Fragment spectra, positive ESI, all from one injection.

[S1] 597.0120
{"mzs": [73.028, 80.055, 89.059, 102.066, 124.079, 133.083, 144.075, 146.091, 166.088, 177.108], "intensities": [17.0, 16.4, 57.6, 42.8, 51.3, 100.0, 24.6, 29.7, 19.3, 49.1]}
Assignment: Fragments with one fitting formula: 89.059 C4H9O2+, 73.028 C3H5O2+. Often a marker: 89.059 (polyethylene glycol unit); isomers are possible. No formula scored well. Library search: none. Retention 289 s.

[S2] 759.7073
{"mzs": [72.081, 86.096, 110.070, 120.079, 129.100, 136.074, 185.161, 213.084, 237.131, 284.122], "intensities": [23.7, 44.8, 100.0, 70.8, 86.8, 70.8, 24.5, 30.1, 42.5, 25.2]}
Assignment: Fragments with one fitting formula: 86.096 C5H12N+, 72.081 C4H10N+. Often a marker: 86.096 (leucine or isoleucine immonium); isomers are possible. No formula scored well. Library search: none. Retention 289 s.

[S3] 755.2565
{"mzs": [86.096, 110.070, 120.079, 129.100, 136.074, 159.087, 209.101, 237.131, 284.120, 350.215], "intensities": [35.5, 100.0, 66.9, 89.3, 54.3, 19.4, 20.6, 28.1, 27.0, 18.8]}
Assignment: Fragments with one fitting formula: 86.096 C5H12N+. Often a marker: 86.096 (leucine or isoleucine immonium); isomers are possible. Candidate ion formulas, none certain: C42H40N2NaO10+ (96% of fragment height). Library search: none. Retention 289 s.

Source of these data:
Sample origin: Homo sapiens
Acquired on: impact
Clinical group: inflammatory bowel disease
Material: intestinal biopsy
Accession: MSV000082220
